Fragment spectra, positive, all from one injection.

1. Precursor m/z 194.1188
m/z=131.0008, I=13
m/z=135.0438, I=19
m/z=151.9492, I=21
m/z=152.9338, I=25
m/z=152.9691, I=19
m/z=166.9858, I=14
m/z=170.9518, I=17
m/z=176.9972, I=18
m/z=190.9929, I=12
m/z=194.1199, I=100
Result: Ion formula probably C11H16NO2+. A better scan would help confirm this. Much of the strong signal is not assigned to this ion. RT 826 s.

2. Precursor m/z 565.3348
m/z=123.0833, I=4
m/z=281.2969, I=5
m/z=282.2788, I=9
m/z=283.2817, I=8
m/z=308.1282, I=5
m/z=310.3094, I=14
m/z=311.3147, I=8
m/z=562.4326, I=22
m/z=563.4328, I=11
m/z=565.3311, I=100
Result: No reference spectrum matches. Formula: undetermined. RT 779 s.

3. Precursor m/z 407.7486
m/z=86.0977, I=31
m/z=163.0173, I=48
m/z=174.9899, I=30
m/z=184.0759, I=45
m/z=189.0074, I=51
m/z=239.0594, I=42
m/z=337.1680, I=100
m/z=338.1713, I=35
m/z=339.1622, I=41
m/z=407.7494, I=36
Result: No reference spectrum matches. Formula: undetermined. RT 756 s.

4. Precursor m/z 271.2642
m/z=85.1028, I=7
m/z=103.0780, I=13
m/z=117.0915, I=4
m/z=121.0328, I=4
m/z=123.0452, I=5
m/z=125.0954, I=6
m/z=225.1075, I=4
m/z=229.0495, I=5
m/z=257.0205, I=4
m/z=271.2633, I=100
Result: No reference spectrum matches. Formula: undetermined. RT 728 s.

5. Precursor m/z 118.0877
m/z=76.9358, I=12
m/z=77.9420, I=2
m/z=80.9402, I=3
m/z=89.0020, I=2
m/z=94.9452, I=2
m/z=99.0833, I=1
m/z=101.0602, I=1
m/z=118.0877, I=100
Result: Ion formula probably C5H12NO2+. RT 733 s.

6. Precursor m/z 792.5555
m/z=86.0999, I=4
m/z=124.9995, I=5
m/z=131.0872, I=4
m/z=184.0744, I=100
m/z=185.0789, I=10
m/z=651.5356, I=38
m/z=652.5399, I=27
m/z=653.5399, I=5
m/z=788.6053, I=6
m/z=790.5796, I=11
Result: Composition C45H79NO8P+; not identified further. Class: Glycerophospholipids. A better scan would help confirm this. RT 747 s.
Peak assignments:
184.0744 C5H15NO4P+

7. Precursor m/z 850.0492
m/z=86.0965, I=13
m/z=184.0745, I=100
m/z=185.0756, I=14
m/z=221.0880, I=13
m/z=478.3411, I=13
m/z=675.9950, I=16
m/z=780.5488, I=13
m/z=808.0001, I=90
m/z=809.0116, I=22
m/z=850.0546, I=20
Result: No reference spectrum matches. Formula: undetermined. RT 774 s.

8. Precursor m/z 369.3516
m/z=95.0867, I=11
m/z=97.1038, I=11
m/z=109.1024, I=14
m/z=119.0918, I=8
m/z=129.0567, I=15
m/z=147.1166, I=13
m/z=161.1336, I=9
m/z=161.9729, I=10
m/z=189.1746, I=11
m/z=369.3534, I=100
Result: Composition C27H45+; not identified further. A better scan would help confirm this. RT 795 s.

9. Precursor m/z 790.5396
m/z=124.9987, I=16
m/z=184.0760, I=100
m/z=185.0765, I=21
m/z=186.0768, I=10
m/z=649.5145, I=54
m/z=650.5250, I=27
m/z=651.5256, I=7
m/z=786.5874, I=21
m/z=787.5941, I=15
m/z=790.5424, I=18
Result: Composition C45H77NO8P+; not identified further. RT 799 s.

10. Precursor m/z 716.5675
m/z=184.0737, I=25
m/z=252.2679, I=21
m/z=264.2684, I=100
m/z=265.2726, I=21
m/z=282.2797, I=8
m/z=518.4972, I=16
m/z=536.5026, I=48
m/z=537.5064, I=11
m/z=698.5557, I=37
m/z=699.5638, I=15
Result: Composition C40H78NO9+; not identified further. A better scan would help confirm this. RT 750 s.

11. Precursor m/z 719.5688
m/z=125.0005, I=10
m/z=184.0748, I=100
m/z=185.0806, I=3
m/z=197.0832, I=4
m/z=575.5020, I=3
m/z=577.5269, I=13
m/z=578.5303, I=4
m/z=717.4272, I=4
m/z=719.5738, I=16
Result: C39H80N2O7P+; most likely C39H79N2O7P as [M+H]+. No structure assigned. RT 780 s.
Peak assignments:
125.0005 C2H6O4P+
184.0748 C5H15NO4P+
197.0832 C10H13O4+
719.5738 precursor

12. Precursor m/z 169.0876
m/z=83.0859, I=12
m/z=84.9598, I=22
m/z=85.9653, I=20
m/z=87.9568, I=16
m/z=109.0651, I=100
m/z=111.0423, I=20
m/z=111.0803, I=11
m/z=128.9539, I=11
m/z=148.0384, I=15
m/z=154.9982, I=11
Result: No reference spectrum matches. Formula: undetermined. RT 865 s.

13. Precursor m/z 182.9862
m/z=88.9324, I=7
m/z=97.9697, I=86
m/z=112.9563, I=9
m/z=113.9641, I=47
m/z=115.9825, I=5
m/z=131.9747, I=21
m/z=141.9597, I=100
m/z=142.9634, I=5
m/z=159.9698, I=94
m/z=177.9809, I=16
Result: Likely inorganic or metal-containing ion. RT 846 s.

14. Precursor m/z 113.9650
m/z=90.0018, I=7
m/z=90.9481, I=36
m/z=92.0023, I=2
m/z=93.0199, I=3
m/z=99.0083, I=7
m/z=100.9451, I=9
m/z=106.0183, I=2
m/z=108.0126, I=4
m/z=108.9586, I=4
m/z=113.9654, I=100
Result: Likely inorganic or metal-containing ion. A better scan would help confirm this. RT 827 s.

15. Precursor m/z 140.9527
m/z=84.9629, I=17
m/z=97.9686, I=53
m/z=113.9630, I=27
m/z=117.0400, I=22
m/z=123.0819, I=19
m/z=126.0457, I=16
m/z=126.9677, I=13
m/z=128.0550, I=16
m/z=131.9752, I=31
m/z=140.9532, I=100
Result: Likely inorganic or metal-containing ion. RT 821 s.

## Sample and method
Sample origin: Mus musculus
Mass spectrometer: maXis 4G
Preparation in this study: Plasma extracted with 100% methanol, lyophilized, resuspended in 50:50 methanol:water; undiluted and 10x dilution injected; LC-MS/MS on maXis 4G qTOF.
Setting: germ-free
Dose: 10x dilution
Material: peripheral blood plasma
Extract: methanol
Title: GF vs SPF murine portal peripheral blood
